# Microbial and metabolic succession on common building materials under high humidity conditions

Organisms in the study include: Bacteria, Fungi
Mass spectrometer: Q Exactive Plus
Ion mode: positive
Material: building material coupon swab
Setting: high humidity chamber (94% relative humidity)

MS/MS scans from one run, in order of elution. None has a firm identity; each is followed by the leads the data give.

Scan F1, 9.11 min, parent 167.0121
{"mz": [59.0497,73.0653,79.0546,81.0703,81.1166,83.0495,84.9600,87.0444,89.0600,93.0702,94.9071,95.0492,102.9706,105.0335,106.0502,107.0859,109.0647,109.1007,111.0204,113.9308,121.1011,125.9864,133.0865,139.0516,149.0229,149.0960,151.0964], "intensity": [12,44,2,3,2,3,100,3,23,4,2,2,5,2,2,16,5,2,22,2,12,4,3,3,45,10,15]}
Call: By mass alone: 59.0497 C3H7O+.

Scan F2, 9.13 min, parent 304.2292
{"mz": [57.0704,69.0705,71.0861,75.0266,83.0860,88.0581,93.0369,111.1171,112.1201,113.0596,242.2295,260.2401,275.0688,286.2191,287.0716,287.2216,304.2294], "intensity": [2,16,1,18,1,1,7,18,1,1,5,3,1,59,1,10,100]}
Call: Losses from the precursor: H2O to 286.2191. Formula candidates: C16H34NO2S+ (76% of fragment height). The first would be C16H33NO2S as [M+H]+. If C16H34NO2S+: main product ions: 286.2191 C16H32NOS+, 260.2401 C15H34NS+, 111.1171 C8H15+, 93.0369 C3H9OS+, 75.0266 C3H7S+, 69.0705 C5H9+.

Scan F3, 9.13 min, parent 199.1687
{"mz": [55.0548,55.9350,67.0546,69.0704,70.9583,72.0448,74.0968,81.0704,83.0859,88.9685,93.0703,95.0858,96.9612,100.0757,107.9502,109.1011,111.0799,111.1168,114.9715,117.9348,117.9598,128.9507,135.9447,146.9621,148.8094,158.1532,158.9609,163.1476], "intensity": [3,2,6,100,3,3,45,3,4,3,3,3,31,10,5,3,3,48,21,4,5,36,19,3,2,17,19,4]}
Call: The ion is C12H23O2+. Much of the strong signal is not assigned to this ion.

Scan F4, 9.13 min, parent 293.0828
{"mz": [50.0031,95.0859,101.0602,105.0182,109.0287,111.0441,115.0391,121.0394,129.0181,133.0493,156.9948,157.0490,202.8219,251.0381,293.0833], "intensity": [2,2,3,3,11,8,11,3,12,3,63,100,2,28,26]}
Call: [M+H]+ of C15H16O4S, probably 4-((4-Isopropoxyphenyl)sulfonyl)phenol, CC(C)Oc1ccc(S(=O)(=O)c2ccc(O)cc2)cc1. Class: Benzene and substituted derivatives. Confidence 0.87.
Peak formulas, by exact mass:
109.0287 = C6H5O2+
111.0441 = C6H7O2+
115.0391 = C5H7O3+
129.0181 = C5H5O4+
156.9948 = C6H5O3S+ (*S(=O)(=O)c1ccc(O)cc1)
157.0490 = C7H9O4+
251.0381 = C12H11O4S+
293.0833 = precursor
Chance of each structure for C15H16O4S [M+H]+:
4-((4-Isopropoxyphenyl)sulfonyl)phenol, CC(C)Oc1ccc(S(=O)(=O)c2ccc(O)cc2)cc1: 0.87
none of these: 0.13

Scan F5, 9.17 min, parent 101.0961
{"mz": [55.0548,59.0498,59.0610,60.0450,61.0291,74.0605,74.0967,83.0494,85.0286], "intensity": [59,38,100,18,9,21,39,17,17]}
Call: C6H13O+; most likely C6H12O as [M+H]+. No structure assigned. Much of the strong signal is not assigned to this ion.

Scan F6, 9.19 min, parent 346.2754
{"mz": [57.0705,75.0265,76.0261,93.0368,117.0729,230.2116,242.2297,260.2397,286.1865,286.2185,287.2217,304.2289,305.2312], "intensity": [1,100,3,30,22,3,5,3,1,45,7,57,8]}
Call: Losses from the precursor: C3H6 to 304.2289. Formula candidates: C19H40NO2S+ (79% of fragment height).

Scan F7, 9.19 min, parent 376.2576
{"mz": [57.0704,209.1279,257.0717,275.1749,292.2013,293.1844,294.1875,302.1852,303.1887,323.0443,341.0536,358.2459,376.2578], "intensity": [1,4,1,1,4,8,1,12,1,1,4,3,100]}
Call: [M+H]+ of C21H33N3O3, probably CC(C)(C)C(=O)Nc1cc(NC(=O)C(C)(C)C)cc(NC(=O)C(C)(C)C)c1. Class: Benzene and substituted derivatives. Confidence 0.76.
Peak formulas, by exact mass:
57.0704 = C4H9+ (*C(C)(C)C)
209.1279 = C11H17N2O2+
275.1749 = C16H23N2O2+ (*c1cc(NC(=O)C(C)(C)C)cc(NC(=O)C(C)(C)C)c1)
292.2013 = C16H26N3O2+ (*Nc1cc(NC(=O)C(C)(C)C)cc(NC(=O)C(C)(C)C)c1)
293.1844 = C16H25N2O3+
302.1852 = C17H24N3O2+
376.2578 = precursor
Chance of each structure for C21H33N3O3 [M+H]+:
CC(C)(C)C(=O)Nc1cc(NC(=O)C(C)(C)C)cc(NC(=O)C(C)(C)C)c1: 0.76
none of these: 0.24

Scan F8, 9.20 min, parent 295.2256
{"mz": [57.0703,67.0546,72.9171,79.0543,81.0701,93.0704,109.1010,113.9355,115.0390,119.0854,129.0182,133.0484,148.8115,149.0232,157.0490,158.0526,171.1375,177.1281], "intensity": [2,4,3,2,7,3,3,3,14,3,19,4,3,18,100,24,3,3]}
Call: The ion is C18H31O3+. This scan alone may not settle the call. Much of the strong signal is not assigned to this ion.

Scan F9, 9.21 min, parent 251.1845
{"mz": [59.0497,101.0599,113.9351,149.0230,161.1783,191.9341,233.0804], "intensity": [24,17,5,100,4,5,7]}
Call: By mass alone: 59.0497 C3H7O+.

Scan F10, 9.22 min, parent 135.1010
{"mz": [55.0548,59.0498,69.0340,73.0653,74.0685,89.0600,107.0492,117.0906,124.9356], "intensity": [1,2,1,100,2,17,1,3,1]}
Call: [M+H]+ of C6H14O3, probably 2-(2-Ethoxyethoxy)ethanol, CCOCCOCCO. Confidence 0.80.
Peak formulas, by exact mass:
73.0653 = C4H9O+ (*CCOCC)
89.0600 = C4H9O2+
Chance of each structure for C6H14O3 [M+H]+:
2-(2-Ethoxyethoxy)ethanol, CCOCCOCCO: 0.80
none of these: 0.20

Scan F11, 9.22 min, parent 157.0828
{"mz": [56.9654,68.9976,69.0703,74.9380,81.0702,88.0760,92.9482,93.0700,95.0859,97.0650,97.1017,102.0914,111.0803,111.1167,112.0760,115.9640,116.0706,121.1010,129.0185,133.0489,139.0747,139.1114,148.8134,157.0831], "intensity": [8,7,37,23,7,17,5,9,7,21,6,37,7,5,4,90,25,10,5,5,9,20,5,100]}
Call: Tentative composition C6H14NaO3+. Another ion of the same compound would help confirm this. Much of the strong signal is not assigned to this ion.

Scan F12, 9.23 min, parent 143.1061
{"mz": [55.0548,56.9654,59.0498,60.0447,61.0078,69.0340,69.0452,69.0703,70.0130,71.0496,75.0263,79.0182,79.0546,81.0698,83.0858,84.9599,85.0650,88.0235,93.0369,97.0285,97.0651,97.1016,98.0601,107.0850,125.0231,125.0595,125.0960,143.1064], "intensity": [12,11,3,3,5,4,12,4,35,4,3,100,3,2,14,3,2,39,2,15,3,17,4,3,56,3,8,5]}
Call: C8H15O2+; most likely C8H14O2 as [M+H]+. No structure assigned. Much of the strong signal is not assigned to this ion.

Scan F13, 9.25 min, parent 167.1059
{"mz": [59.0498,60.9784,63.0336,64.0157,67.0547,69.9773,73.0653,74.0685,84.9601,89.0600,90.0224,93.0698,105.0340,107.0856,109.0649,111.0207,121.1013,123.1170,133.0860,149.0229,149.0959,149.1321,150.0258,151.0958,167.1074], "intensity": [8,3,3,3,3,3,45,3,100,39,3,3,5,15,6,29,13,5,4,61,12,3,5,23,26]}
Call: C10H15O2+; most likely C10H14O2 as [M+H]+. No structure assigned. Much of the strong signal is not assigned to this ion.

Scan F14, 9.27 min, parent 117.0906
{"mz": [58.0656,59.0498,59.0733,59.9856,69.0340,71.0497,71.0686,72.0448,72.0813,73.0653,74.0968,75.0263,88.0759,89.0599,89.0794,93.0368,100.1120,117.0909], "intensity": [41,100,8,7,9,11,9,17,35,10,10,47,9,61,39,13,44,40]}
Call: Tentative composition C6H13O2+. Much of the strong signal is not assigned to this ion.

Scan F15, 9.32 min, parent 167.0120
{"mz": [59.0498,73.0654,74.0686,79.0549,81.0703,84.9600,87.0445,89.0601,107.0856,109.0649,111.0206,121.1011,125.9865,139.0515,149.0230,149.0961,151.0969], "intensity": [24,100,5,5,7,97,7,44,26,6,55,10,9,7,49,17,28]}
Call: By mass alone: 87.0445 C4H7O2+, 59.0498 C3H7O+.

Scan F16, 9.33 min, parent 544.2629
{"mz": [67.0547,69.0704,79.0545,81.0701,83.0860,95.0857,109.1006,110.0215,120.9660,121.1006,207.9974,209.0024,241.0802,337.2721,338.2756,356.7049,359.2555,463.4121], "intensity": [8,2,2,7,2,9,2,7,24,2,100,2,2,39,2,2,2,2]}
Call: Probably LPS 18:2, C24H44NO9P, as [M+Na]+. Confidence 0.78.
Peak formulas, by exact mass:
67.0547 = C5H7+
81.0701 = C6H9+
95.0857 = C7H11+
110.0215 = C3H5NNaO2+
207.9974 = C3H8NNaO6P+

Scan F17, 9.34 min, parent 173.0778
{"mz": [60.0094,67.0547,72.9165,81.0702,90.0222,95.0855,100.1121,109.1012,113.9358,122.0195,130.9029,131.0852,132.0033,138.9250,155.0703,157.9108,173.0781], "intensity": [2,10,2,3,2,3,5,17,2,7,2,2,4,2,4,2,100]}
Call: Tentative composition C6H14NaO4+.

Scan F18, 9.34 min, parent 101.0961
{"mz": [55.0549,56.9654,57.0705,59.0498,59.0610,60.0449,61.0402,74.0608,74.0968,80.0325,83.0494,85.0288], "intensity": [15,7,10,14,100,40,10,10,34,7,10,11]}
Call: Tentative composition C6H13O+. Much of the strong signal is not assigned to this ion.

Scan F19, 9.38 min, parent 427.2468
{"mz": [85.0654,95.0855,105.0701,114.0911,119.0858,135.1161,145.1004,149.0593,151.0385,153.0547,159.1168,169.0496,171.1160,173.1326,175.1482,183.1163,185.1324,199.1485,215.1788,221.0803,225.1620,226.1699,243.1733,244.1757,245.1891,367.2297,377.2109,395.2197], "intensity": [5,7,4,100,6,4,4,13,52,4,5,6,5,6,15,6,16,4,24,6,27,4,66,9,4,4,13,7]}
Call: The ion is C26H35O5+. This scan alone may not settle the call. Confidence 0.94.
Peak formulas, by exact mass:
85.0654 = C5H9O+
95.0855 = C7H11+
119.0858 = C9H11+
149.0593 = C9H9O2+
151.0385 = C8H7O3+
159.1168 = C12H15+
169.0496 = C8H9O4+
171.1160 = C13H15+
173.1326 = C13H17+
175.1482 = C13H19+
183.1163 = C14H15+
185.1324 = C14H17+
199.1485 = C15H19+
215.1788 = C16H23+
221.0803 = C12H13O4+
243.1733 = C17H23O+
245.1891 = C17H25O+
377.2109 = C25H29O3+
395.2197 = C25H31O4+
